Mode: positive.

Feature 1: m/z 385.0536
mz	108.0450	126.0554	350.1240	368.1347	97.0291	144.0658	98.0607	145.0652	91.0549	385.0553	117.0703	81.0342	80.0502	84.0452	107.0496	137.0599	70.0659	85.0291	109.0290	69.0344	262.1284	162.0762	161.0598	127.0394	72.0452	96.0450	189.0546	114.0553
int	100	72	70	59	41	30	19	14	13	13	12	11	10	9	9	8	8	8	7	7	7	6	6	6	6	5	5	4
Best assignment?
By mass alone: 144.0658 C6H10NO3+, 127.0394 C6H7O3+, 126.0554 C6H8NO2+, 117.0703 C9H9+, 109.0290 C6H5O2+, 108.0450 C6H6NO+, 107.0496 C7H7O+, 98.0607 C5H8NO+, 97.0291 C5H5O2+, 96.0450 C5H6NO+, 91.0549 C7H7+, 85.0291 C4H5O2+, 84.0452 C4H6NO+, 81.0342 C5H5O+, 80.0502 C5H6N+. No formula scored well. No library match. RT 368 s.

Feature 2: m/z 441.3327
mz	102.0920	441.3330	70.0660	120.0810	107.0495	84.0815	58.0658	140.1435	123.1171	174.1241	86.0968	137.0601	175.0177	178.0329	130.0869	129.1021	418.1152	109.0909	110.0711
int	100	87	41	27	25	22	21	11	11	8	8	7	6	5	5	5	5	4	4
assignment	C5H12NO+	C24H45N2O5+ precursor	C4H8N+	C8H10N+	C7H7O+	C5H10N+	C3H8N+	C9H18N+	C9H15+	-	C5H12N+	C8H9O2+	-	-	C6H12NO2+	C6H13N2O+	-	-	-
What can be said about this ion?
C24H45N2O5+; most likely C24H44N2O5 as [M+H]+. No structure assigned. Confidence 0.85. RT 359 s.

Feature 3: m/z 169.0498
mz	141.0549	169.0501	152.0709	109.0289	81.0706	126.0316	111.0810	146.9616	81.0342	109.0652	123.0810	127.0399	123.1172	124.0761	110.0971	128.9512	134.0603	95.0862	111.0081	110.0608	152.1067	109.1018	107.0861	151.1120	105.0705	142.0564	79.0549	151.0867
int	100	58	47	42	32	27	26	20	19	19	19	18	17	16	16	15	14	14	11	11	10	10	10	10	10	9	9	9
assignment	C7H9O3+ (loss of CO)	C8H9O4+ precursor	-	C6H5O2+ (loss of C2H4O2)	C6H9+ (loss of C2O4)	C6H6O3+•	-	-	C5H5O+ (loss of C3H4O3)	-	-	C6H7O3+ (loss of C2H2O)	-	-	-	-	-	-	C5H3O3+ (loss of C3H6O)	-	-	-	-	-	-	-	C6H7+ (loss of C2H2O4)	-
Best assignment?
C8H9O4+; most likely C8H8O4 as [M+H]+. No structure assigned. Confidence 0.76. RT 373 s.
Structure candidates for C8H8O4 [M+H]+, most likely first: 2,6-Dimethoxyquinone, COC1=CC(=O)C=C(OC)C1=O: 0.14; 2,5-Dimethoxy-1,4-benzoquinone, COC1=CC(=O)C(OC)=CC1=O: 0.08; not listed: 0.78

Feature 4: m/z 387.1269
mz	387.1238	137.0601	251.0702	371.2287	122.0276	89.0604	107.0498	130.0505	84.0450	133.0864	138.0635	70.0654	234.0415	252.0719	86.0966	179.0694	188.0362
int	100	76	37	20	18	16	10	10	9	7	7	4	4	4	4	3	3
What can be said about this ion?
By mass alone: 133.0864 C6H13O3+, 130.0505 C5H8NO3+, 107.0498 C7H7O+, 89.0604 C4H9O2+, 84.0450 C4H6NO+, 70.0654 C4H8N+. Commonly read as 89.0604 (polyethylene glycol unit), though other structures fit. No formula scored well. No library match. RT 380 s.

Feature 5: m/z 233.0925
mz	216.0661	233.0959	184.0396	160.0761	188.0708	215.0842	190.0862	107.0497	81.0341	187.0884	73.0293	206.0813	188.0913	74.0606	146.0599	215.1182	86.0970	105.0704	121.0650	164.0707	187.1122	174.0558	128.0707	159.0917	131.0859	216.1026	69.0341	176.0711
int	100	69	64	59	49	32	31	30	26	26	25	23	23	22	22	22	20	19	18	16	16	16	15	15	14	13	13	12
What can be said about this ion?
Neutral losses: NH3 to 216.0661, HNCO to 190.0862, CH3NO to 188.0708, CH2O2 to 187.0884. Candidate ion formulas, none certain: C12H13N2O3+ 0.97. Top candidate: [M+H]+ of C12H12N2O3. Assuming C12H13N2O3+: assigned ions: 216.0661 C12H10NO3+, 206.0813 C11H12NO3+, 190.0862 C11H12NO2+, 188.0708 C11H10NO2+, 184.0396 C11H6NO2+, 176.0711 C10H10NO2+, 174.0558 C10H8NO2+, 164.0707 C9H10NO2+, 160.0761 C10H10NO+, 159.0917 C10H11N2+, 146.0599 C9H8NO+, 131.0859 C10H11+, 128.0707 C6H10NO2+, 121.0650 C8H9O+, 107.0497 C7H7O+, 105.0704 C8H9+, 81.0341 C5H5O+, 74.0606 C3H8NO+, 73.0293 C3H5O2+, 69.0341 C4H5O+. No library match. RT 369 s.

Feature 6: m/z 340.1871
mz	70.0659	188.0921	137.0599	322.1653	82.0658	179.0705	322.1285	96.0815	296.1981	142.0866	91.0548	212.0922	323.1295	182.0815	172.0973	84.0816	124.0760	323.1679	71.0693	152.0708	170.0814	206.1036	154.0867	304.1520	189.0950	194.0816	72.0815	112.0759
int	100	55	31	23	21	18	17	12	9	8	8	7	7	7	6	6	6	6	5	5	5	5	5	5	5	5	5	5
assignment	C4H8N+	C8H14NO4+ (loss of C8H12N2O)	C8H9O2+	-	C5H8N+	C10H11O3+ (loss of C6H15N3O2)	-	C6H10N+	C15H26N3O3+ (loss of CO2)	C7H12NO2+ (loss of C9H14N2O3)	C7H7+	C10H14NO4+ (loss of C6H12N2O)	-	C9H12NO3+ (loss of C7H14N2O2)	C8H14NO3+ (loss of C8H12N2O2)	C5H10N+	C7H10NO+	-	-	C8H10NO2+ (loss of C8H16N2O3)	C8H12NO3+ (loss of C8H14N2O2)	C8H16NO5+ (loss of C8H10N2)	C8H12NO2+ (loss of C8H14N2O3)	-	-	C10H12NO3+ (loss of C6H14N2O2)	C4H10N+	C6H10NO+
Identity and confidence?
Ion formula probably C16H26N3O5+. Confidence 0.54. RT 365 s.

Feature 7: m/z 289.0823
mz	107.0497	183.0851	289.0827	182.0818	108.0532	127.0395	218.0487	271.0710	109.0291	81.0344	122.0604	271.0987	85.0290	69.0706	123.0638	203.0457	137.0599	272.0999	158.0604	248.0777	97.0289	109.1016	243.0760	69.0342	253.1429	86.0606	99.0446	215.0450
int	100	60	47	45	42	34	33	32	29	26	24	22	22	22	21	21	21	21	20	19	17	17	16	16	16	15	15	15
assignment	C7H7O+ (loss of C7H6N2O4)	-	C14H13N2O5+ precursor	-	-	C6H7O3+ (loss of C8H6N2O2)	-	-	C6H5O2+ (loss of C8H8N2O3)	C5H5O+	C7H8NO+ (loss of C7H5NO4)	-	C4H5O2+	-	-	C10H7N2O3+ (loss of C4H6O2)	C8H9O2+ (loss of C6H4N2O3)	-	C10H8NO+ (loss of C4H5NO4)	-	C5H5O2+ (loss of C9H8N2O3)	-	-	C4H5O+	-	C4H8NO+	C5H7O2+ (loss of C9H6N2O3)	C11H7N2O3+ (loss of C3H6O2)
Annotation?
C14H13N2O5+; most likely C14H12N2O5 as [M+H]+. No structure assigned. Confidence 0.76. RT 378 s.

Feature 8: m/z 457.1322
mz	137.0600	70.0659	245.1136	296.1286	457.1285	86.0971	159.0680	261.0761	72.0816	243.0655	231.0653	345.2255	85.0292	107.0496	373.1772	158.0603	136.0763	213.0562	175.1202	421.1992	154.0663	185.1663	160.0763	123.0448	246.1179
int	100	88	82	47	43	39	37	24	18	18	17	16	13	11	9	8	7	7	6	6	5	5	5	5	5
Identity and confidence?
By mass alone: 158.0603 C10H8NO+, 136.0763 C8H10NO+, 107.0496 C7H7O+, 86.0971 C5H12N+, 85.0292 C4H5O2+. Commonly read as 86.0971 (leucine or isoleucine immonium), though other structures fit. No formula scored well. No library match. RT 362 s.

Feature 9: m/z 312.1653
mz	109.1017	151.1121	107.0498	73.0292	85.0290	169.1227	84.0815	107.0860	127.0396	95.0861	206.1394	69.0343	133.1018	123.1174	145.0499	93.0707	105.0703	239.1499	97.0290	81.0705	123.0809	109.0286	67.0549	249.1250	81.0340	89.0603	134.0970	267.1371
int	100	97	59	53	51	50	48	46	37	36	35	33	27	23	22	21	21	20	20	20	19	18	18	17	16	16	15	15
assignment	C8H13+	C10H15O+ (loss of C2H11NO7)	C7H7O+	C3H5O2+	C4H5O2+	C10H17O2+ (loss of C2H9NO6)	-	C8H11+	C6H7O3+ (loss of C6H19NO5)	C7H11+	C9H20NO4+ (loss of C3H6O4)	C4H5O+	C10H13+ (loss of C2H13NO8)	C9H15+ (loss of C3H11NO8)	C6H9O4+ (loss of C6H17NO4)	C7H9+	C8H9+	C10H23O6+ (loss of C2H3NO2)	C5H5O2+	C6H9+	C8H11O+ (loss of C4H15NO7)	C6H5O2+	C5H7+	-	C5H5O+	C4H9O2+	-	-
Identity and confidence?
Ion formula probably C12H26NO8+. A better scan would help confirm this. Confidence 0.86. RT 357 s.

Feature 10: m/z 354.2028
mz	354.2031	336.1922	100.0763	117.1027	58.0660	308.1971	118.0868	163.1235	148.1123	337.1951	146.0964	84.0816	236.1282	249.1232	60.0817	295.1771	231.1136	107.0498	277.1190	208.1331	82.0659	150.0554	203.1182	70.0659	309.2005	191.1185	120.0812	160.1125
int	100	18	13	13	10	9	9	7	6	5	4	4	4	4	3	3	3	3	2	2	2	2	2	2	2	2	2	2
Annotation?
Neutral losses: H2O to 336.1922, CH2O2 to 308.1971. By mass alone: 163.1235 C10H15N2+, 160.1125 C11H14N+, 148.1123 C10H14N+, 120.0812 C8H10N+, 118.0868 C5H12NO2+, 117.1027 C5H13N2O+, 107.0498 C7H7O+, 100.0763 C5H10NO+, 84.0816 C5H10N+, 82.0659 C5H8N+, 70.0659 C4H8N+. Commonly read as 84.0816 (lysine or pipecolate immonium), though other structures fit. No formula scored well. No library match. RT 367 s.

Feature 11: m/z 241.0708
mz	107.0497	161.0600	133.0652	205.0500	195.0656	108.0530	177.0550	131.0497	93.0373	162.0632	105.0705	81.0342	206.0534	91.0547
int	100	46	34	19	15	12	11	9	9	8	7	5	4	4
assignment	C7H7O+ (loss of C4H6O5)	C10H9O2+ (loss of CH4O4)	C9H9O+ (loss of C2H4O5)	C11H9O4+ (loss of 2 H2O)	C10H11O4+ (loss of CH2O2)	-	C10H9O3+ (loss of CH2O2 + H2O)	C9H7O+ (loss of C2H6O5)	-	-	C8H9+ (loss of C3H4O6)	C5H5O+ (loss of C6H8O5)	-	C7H7+ (loss of C4H6O6)
What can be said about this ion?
[M+H]+ of C11H12O6; probably Eucomic acid, O=C(O)CC(O)(Cc1ccc(O)cc1)C(=O)O or a near isomer. Class: Phenylpropanoic acids. Confidence 0.73. RT 363 s.
Structure candidates for C11H12O6 [M+H]+, most likely first: Eucomic acid, O=C(O)CC(O)(Cc1ccc(O)cc1)C(=O)O: 0.36; 2-hydroxy-2-[2-(4-hydroxyphenyl)ethyl]propanedioic acid, O=C(O)C(O)(CCc1ccc(O)cc1)C(=O)O: 0.04; O=C(O)C(Cc1ccc(O)c(CO)c1)C(=O)O: 0.03; not listed: 0.57

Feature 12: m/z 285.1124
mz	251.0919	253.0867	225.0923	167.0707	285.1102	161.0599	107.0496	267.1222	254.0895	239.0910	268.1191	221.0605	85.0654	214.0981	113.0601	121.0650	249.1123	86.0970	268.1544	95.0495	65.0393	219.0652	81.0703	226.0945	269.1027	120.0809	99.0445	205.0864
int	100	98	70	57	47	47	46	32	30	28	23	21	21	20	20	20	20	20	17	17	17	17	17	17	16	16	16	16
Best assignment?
Neutral losses: CH4O to 253.0867, C2H4O2 to 225.0923. By mass alone: 121.0650 C8H9O+, 120.0809 C8H10N+, 113.0601 C6H9O2+, 107.0496 C7H7O+, 99.0445 C5H7O2+, 95.0495 C6H7O+, 86.0970 C5H12N+, 85.0654 C5H9O+, 81.0703 C6H9+, 65.0393 C5H5+. Commonly read as 120.0809 (phenylalanine immonium), 86.0970 (leucine or isoleucine immonium), though other structures fit. No formula scored well. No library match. RT 360 s.

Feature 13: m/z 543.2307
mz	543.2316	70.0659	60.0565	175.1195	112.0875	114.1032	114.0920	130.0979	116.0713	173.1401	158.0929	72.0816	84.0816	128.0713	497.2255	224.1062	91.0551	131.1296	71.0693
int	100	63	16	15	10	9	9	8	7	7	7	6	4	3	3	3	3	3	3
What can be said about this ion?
By mass alone: 173.1401 C7H17N4O+, 158.0929 C6H12N3O2+, 130.0979 C5H12N3O+, 128.0713 C6H10NO2+, 116.0713 C5H10NO2+, 114.1032 C5H12N3+, 114.0920 C6H12NO+, 112.0875 C5H10N3+, 84.0816 C5H10N+. No formula scored well. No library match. RT 360 s.

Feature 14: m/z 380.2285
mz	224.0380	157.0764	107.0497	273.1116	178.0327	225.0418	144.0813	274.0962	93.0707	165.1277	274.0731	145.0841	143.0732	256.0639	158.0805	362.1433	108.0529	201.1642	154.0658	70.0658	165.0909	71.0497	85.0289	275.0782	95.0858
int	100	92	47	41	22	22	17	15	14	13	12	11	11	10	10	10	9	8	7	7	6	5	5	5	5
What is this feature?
By mass alone: 165.1277 C11H17O+, 157.0764 C10H9N2+, 144.0813 C10H10N+, 107.0497 C7H7O+, 93.0707 C7H9+, 71.0497 C4H7O+, 70.0658 C4H8N+. No formula scored well. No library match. RT 380 s.

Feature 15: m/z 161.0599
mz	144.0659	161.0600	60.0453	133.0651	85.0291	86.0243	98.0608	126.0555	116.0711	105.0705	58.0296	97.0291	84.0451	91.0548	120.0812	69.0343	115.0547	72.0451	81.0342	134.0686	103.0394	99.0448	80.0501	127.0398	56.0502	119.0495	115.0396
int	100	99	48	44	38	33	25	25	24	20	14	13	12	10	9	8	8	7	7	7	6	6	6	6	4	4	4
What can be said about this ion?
Ion formula probably C10H9O2+. Much of the strong signal is not assigned to this ion. RT 363 s.

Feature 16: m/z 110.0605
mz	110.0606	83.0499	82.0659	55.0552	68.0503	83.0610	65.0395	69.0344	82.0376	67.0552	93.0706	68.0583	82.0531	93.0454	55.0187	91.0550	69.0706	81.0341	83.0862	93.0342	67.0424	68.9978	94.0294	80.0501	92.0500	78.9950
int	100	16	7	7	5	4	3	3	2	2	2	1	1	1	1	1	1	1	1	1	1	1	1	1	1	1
assignment	C6H8NO+ precursor	C5H7O+ (loss of HCN)	C5H8N+ (loss of CO)	C4H7+ (loss of C2HNO)	C4H6N+ (loss of C2H2O)	-	C5H5+ (loss of CH3NO)	C4H5O+ (loss of C2H3N)	-	C5H7+ (loss of HNCO)	-	-	-	-	C3H3O+ (loss of C3H5N)	-	-	C5H5O+ (loss of CH3N)	-	C6H5O+ (loss of NH3)	-	-	C5H4NO+ (loss of CH4)	C5H6N+ (loss of CH2O)	C6H6N+ (loss of H2O)	-
Which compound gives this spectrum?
C6H8NO+; most likely C6H7NO as [M+H]+. No structure assigned. Confidence 0.70. RT 370 s.

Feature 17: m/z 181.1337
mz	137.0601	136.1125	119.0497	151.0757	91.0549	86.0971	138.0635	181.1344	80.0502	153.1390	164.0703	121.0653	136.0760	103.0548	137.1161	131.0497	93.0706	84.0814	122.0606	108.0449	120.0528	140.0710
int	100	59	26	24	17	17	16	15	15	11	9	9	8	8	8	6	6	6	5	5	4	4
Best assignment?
Ion formula probably C10H17N2O+. Much of the strong signal is not assigned to this ion. RT 377 s.

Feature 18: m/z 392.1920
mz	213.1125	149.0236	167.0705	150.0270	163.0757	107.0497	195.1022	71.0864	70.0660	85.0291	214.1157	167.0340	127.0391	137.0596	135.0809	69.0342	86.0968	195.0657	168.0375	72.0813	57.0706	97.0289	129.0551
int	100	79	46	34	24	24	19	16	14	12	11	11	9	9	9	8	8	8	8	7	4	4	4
assignment	C11H17O4+ (loss of C6H13NO5)	C8H5O3+	C9H11O3+	-	C10H11O2+	C7H7O+	C11H15O3+ (loss of C6H15NO6)	C5H11+	-	C4H5O2+	-	C8H7O4+	C6H7O3+	C8H9O2+	C9H11O+	C4H5O+	-	C10H11O4+ (loss of C7H19NO5)	-	-	C4H9+	C5H5O2+	C6H9O3+
Best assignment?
Tentatively Dihydrosyringin, COc1cc(CCCO)cc(OC)c1OC1OC(CO)C(O)C(O)C1O or a related isomer (C17H26O9, [M+NH4]+). Confidence 0.52. RT 372 s.
Structure candidates for C17H26O9 [M+NH4]+, most likely first: Dihydrosyringin, COc1cc(CCCO)cc(OC)c1OC1OC(CO)C(O)C(O)C1O: 0.34; not listed: 0.66

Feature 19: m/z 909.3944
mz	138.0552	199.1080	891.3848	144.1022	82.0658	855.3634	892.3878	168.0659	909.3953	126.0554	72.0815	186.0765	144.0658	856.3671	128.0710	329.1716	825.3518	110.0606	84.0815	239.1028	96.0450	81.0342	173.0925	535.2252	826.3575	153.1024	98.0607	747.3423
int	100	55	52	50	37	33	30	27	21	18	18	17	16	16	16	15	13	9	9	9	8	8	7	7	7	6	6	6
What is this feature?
By mass alone: 173.0925 C7H13N2O3+, 168.0659 C8H10NO3+, 144.1022 C7H14NO2+, 144.0658 C6H10NO3+, 138.0552 C7H8NO2+, 128.0710 C6H10NO2+, 126.0554 C6H8NO2+, 110.0606 C6H8NO+, 98.0607 C5H8NO+, 96.0450 C5H6NO+, 84.0815 C5H10N+, 82.0658 C5H8N+, 81.0342 C5H5O+, 72.0815 C4H10N+. No formula scored well. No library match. RT 360 s.

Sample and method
Organism or sample type: Cyrtopodium glutiniferum
Mass spectrometer: Q Exactive Plus
Preparation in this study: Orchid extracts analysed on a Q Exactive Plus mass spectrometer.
Title: Cyrtopodium glutiniferum Atlantic Forest
